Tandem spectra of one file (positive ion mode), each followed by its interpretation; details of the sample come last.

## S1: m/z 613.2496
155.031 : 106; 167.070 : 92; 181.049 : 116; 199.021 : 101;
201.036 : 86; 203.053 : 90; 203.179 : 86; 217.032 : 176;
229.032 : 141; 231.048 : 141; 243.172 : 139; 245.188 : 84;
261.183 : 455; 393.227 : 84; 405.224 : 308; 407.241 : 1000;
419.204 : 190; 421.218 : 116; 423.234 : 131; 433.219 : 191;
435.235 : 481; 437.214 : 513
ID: No annotation. Elutes at 3.9 min.

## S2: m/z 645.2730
95.086 : 85 <C7H11+>; 119.086 : 83 <C9H11+>; 147.045 : 81 <C9H7O2+>; 151.001 : 112 <C5H4NaO4+>;
155.032 : 73 <C5H8NaO4+>; 191.070 : 90 <C11H11O3+>; 245.187 : 84 <C15H26NaO+>; 261.183 : 214 <C15H26NaO2+>;
343.932 : 84; 352.396 : 72; 407.847 : 74; 419.201 : 102;
433.222 : 92 <C22H34NaO7+>; 435.236 : 148 <C22H36NaO7+>; 437.216 : 218; 439.231 : 231 <C21H36NaO8+>;
451.234 : 235 <C24H35O8+>; 455.228 : 95 <C23H35O9+>; 469.240 : 287 <C22H38NaO9+>; 581.262 : 80;
633.674 : 72; 645.273 : 1000 <C28H46NaO15+ (precursor)>
ID: Ion C28H46NaO15+, likely [M+Na]+ of C28H46O15; structure open. A better scan would help confirm this. Estimated probability 0.72. Elutes at 3.9 min.

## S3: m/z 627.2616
81.071 : 137 <C6H9+>; 95.086 : 131 <C7H11+>; 107.086 : 179 <C8H11+>; 109.102 : 134 <C8H13+>;
119.086 : 113 <C9H11+>; 147.117 : 100 <C11H15+>; 155.031 : 79 <C5H8NaO4+>; 167.031 : 77 <C6H8NaO4+>;
203.179 : 157 <C15H23+>; 204.183 : 121; 229.032 : 418 <C7H10NaO7+>; 231.047 : 439 <C7H12NaO7+>;
243.172 : 72 <C15H24NaO+>; 245.187 : 150 <C15H26NaO+>; 261.183 : 143 <C15H26NaO2+>; 419.203 : 120 <C21H32NaO7+>;
421.221 : 191 <C21H34NaO7+>; 433.219 : 282 <C22H34NaO7+>; 435.234 : 209; 451.230 : 1000 <C22H36NaO8+>;
609.250 : 78; 627.262 : 907 <C28H44NaO14+ (precursor)>
ID: Tentative composition C28H44NaO14+. Another ion of the same compound would help confirm this. Estimated probability 0.72. Elutes at 3.9 min.

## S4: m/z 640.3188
79.055 : 79 <C6H7+>; 81.070 : 378 <C6H9+>; 85.029 : 59 <C4H5O2+>; 91.055 : 82 <C7H7+>;
93.070 : 282 <C7H9+>; 95.086 : 599 <C7H11+>; 105.070 : 382 <C8H9+>; 107.086 : 605 <C8H11+>;
109.102 : 495 <C8H13+>; 119.086 : 354 <C9H11+>; 121.101 : 208 <C9H13+>; 123.117 : 113 <C9H15+>;
133.101 : 287 <C10H13+>; 135.117 : 176 <C10H15+>; 141.018 : 42 <C6H5O4+>; 147.117 : 557 <C11H15+>;
161.132 : 221 <C12H17+>; 163.148 : 133 <C12H19+>; 175.148 : 117 <C13H19+>; 203.179 : 1000 <C15H23+>;
221.189 : 41; 281.174 : 114 <C16H25O4+>
ID: Tentative composition C28H50NO15+. Another ion of the same compound would help confirm this. Estimated probability 0.71. Elutes at 3.9 min.

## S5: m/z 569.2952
82.093 : 27; 107.086 : 27 <C8H11+>; 163.075 : 48 <C10H11O2+>; 171.855 : 31;
203.052 : 39 <C6H12NaO6+>; 251.134 : 28; 338.730 : 28; 391.247 : 105 <C23H35O5+>;
405.228 : 97; 407.240 : 317 <C21H36NaO6+>; 423.235 : 49 <C21H36NaO7+>; 434.675 : 31;
569.294 : 1000 <C27H46NaO11+ (precursor)>
ID: Ion C27H46NaO11+, likely [M+Na]+ of C27H46O11; structure open. A better scan would help confirm this. Estimated probability 0.77. Elutes at 4.0 min.

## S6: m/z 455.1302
85.029 : 28; 147.044 : 107 <C9H7O2+>; 197.021 : 265 <C10H6NaO3+>; 198.029 : 221 <C10H7NaO3+•>;
199.037 : 128 <C10H8NaO3+>; 201.052 : 22; 202.060 : 43; 213.053 : 25;
229.047 : 1000 <C11H10NaO4+>; 230.055 : 59; 231.063 : 188 <C11H12NaO4+>; 247.059 : 45 <C11H12NaO5+>;
276.076 : 30; 345.075 : 58; 373.068 : 223; 377.099 : 140 <C20H18NaO6+>;
381.129 : 23; 405.094 : 260; 409.125 : 50; 423.104 : 246 <C21H20NaO8+>;
437.120 : 328 <C22H22NaO8+>; 455.131 : 175 <C22H24NaO9+ (precursor)>
ID: Tentative composition C22H24NaO9+. Estimated probability 0.66. Elutes at 4.1 min.

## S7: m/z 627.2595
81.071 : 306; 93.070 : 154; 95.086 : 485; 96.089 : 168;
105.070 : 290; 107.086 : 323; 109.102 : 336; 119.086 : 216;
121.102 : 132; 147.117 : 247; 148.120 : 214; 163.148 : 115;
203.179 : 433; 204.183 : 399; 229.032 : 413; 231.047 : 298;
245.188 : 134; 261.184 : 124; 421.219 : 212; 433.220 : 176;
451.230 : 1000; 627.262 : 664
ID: Losses from the precursor: C6H8O6 to 451.230. Low-mass fragments fit 163.148 C12H19+, 147.117 C11H15+, 119.086 C9H11+, 109.102 C8H13+, 107.086 C8H11+, 105.070 C8H9+, 95.086 C7H11+, 93.070 C7H9+. Elutes at 3.9 min.

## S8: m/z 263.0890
90.977 : 27; 175.076 : 22; 199.036 : 620; 203.069 : 88 <C10H12NaO3+>;
213.052 : 149; 231.063 : 1000 <C11H12NaO4+>; 245.079 : 51 <C12H14NaO4+>; 263.088 : 124 <C12H16NaO5+ (precursor)>
ID: Ion C12H16NaO5+, likely [M+Na]+ of C12H16O5; structure open. A better scan would help confirm this. Estimated probability 0.88. Elutes at 4.0 min.

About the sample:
Sample origin: Stachytarpheta cayennensis
Mass spectrometer: Q Exactive
Preparation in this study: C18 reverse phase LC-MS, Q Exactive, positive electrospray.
Latitude and longitude as deposited: 21.63 N, 158.05 W
Extract: methanol-water (4:1)
Method: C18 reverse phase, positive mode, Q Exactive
Material: plant
Dataset: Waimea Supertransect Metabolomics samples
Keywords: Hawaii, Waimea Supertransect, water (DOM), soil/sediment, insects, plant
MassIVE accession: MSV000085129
